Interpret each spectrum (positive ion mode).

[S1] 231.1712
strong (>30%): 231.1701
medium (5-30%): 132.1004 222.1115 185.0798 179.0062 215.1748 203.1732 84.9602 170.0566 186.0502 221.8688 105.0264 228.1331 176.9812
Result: Best ion formula, uncertain: C11H23N2O3+. This scan alone may not settle the call. Eluted at 1.9 min.

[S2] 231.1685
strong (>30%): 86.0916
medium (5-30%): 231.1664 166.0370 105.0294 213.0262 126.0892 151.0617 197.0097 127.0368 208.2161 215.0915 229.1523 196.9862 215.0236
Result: Best ion formula, uncertain: C11H23N2O3+. This scan alone may not settle the call. Some main peaks are unassigned, so the spectrum may be mixed. Eluted at 1.2 min.

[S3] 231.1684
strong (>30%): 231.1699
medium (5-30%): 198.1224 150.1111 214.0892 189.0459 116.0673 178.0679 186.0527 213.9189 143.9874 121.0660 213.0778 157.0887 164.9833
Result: Best ion formula, uncertain: C11H23N2O3+. This scan alone may not settle the call. Eluted at 1.9 min.

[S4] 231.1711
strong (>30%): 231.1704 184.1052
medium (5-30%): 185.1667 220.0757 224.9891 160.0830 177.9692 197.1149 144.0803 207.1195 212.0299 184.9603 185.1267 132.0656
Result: Best ion formula, uncertain: C11H23N2O3+. This scan alone may not settle the call. Eluted at 1.4 min.

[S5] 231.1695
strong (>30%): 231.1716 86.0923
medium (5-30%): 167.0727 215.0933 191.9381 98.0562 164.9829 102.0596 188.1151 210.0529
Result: Best ion formula, uncertain: C11H23N2O3+. This scan alone may not settle the call. Eluted at 1.2 min.

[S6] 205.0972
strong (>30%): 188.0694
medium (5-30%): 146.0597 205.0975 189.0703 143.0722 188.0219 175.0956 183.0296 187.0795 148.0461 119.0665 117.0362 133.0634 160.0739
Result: Likely Tryptophan, NC(Cc1c[nH]c2ccccc12)C(=O)O (C11H12N2O2, [M+H]+). Likely class: Indoles and derivatives. This scan alone may not settle the call. Eluted at 1.3 min.
Possible structures for C11H12N2O2 [M+H]+ (probability): Tryptophan, NC(Cc1c[nH]c2ccccc12)C(=O)O (0.79) | not listed (0.21)

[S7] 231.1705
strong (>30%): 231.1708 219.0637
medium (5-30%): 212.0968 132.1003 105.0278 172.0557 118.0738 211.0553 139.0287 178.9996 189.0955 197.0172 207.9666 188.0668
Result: Best ion formula, uncertain: C11H23N2O3+. This scan alone may not settle the call. Some main peaks are unassigned, so the spectrum may be mixed. Eluted at 1.9 min.

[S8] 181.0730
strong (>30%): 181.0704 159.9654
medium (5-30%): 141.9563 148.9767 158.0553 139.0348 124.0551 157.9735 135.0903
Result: The ion is C7H9N4O2+. This scan alone may not settle the call. Eluted at 1.6 min.

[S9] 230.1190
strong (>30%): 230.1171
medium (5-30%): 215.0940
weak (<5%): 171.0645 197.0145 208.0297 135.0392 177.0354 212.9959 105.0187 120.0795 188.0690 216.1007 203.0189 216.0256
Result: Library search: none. Formula candidates: C14H16NO2+ (score 0.20, explains 30%). Eluted at 1.1 min.

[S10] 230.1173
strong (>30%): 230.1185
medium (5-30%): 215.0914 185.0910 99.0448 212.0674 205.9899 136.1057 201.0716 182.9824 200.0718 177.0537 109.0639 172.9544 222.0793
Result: Best ion formula, uncertain: C14H16NO2+. The call may need more than this one scan. Eluted at 1.0 min.

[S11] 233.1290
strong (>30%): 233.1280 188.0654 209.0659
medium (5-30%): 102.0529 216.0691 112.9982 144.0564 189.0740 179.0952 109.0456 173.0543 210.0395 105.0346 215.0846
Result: The ion is C13H17N2O2+. This scan alone may not settle the call. Eluted at 2.0 min.

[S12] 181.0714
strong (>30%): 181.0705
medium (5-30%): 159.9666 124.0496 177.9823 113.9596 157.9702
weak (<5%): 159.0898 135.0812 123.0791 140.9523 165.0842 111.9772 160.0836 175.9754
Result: The ion is C7H9N4O2+. This scan alone may not settle the call. Eluted at 1.6 min.

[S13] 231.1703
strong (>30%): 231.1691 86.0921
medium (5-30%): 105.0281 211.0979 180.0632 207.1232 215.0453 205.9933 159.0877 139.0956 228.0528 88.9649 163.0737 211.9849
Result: Best ion formula, uncertain: C11H23N2O3+. Eluted at 1.6 min.

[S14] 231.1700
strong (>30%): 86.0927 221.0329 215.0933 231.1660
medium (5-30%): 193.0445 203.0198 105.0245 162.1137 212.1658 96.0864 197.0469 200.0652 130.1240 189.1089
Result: Best ion formula, uncertain: C11H23N2O3+. This scan alone may not settle the call. Eluted at 1.1 min.

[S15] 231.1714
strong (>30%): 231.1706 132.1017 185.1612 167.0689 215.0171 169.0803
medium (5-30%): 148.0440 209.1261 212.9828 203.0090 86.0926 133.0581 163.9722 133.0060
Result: Best ion formula, uncertain: C11H23N2O3+. The call may need more than this one scan. Some main peaks are unassigned, so the spectrum may be mixed. Eluted at 1.4 min.

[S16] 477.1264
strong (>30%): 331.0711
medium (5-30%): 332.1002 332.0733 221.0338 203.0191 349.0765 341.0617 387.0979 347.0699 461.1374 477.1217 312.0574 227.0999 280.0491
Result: Likely metal adduct ion. This scan alone may not settle the call. Eluted at 1.1 min.

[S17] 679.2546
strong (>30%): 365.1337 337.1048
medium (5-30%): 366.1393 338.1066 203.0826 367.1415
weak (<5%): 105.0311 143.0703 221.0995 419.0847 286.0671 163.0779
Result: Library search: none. Formula candidates: C31H44NaO15+ (score 0.11, explains 81%). Eluted at 1.9 min.

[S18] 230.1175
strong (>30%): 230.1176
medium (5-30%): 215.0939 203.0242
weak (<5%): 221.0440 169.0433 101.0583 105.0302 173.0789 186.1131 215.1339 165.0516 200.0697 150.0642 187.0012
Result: Best ion formula, uncertain: C14H16NO2+. The call may need more than this one scan. Eluted at 1.1 min.

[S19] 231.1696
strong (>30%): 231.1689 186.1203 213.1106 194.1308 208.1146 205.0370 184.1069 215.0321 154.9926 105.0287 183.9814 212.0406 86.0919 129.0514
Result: Best ion formula, uncertain: C11H23N2O3+. This scan alone may not settle the call. Some main peaks are unassigned, so the spectrum may be mixed. Eluted at 1.4 min.

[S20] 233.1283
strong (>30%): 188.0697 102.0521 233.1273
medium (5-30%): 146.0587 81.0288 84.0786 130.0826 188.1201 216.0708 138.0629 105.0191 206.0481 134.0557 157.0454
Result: Likely formula C13H16N2O2 ([M+H]+, ion C13H17N2O2+). Eluted at 1.9 min.

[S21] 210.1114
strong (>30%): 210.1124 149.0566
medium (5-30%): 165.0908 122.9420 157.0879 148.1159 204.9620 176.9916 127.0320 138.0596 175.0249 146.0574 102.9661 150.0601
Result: The ion is C11H16NO3+. This scan alone may not settle the call. Eluted at 2.0 min.

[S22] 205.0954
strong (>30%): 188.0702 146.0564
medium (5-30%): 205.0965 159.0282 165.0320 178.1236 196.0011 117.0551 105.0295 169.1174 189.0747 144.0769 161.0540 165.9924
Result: Best ion formula, uncertain: C11H13N2O2+. Eluted at 1.3 min.
Possible structures for C11H12N2O2 [M+H]+ (probability): 2-(1H-indol-3-ylmethylamino)acetic acid, O=C(O)CNCc1c[nH]c2ccccc12 (0.10) | Tryptophan, NC(Cc1c[nH]c2ccccc12)C(=O)O (0.06) | not listed (0.84)

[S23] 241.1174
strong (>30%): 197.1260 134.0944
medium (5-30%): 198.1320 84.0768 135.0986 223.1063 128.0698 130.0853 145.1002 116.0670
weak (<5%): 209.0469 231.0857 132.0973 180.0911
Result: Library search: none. Formula candidates: C11H17N2O4+ (score 0.66, explains 44%). Top candidate: [M+H]+ of C11H16N2O4. Losses from the precursor: CO2 to 197.1260. Eluted at 2.0 min.

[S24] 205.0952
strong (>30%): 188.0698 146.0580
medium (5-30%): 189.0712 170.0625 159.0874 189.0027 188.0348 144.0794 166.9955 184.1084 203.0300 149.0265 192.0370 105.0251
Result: Likely Tryptophan, NC(Cc1c[nH]c2ccccc12)C(=O)O (C11H12N2O2, [M+H]+). This scan alone may not settle the call. Eluted at 1.4 min.
Possible structures for C11H12N2O2 [M+H]+ (probability): Tryptophan, NC(Cc1c[nH]c2ccccc12)C(=O)O (0.70) | not listed (0.30)

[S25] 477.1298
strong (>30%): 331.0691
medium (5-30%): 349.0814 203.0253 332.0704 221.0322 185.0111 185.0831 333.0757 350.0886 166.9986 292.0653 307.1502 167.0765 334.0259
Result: Likely metal adduct ion. This scan alone may not settle the call. Eluted at 1.1 min.

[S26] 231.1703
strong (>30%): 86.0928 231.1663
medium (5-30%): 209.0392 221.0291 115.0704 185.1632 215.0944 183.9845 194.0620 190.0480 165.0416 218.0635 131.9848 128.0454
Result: Best ion formula, uncertain: C11H23N2O3+. This scan alone may not settle the call. Eluted at 1.1 min.

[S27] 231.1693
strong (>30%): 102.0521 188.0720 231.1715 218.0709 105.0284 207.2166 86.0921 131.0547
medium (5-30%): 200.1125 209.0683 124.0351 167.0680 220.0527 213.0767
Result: Best ion formula, uncertain: C11H23N2O3+. This scan alone may not settle the call. Some main peaks are unassigned, so the spectrum may be mixed. Eluted at 1.9 min.

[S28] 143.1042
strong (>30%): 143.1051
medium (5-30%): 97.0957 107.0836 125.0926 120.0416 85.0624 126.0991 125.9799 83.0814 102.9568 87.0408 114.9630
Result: Best ion formula, uncertain: C6H16NaO2+. This ion alone may not settle the call. Eluted at 1.5 min.

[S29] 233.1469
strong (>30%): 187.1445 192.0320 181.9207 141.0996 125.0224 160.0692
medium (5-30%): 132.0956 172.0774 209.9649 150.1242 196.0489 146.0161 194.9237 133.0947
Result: Best ion formula, uncertain: C10H21N2O4+. This scan alone may not settle the call. Eluted at 0.8 min.

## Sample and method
Species: Homo sapiens
Acquired on: maXis
Title: DrugMetabolism
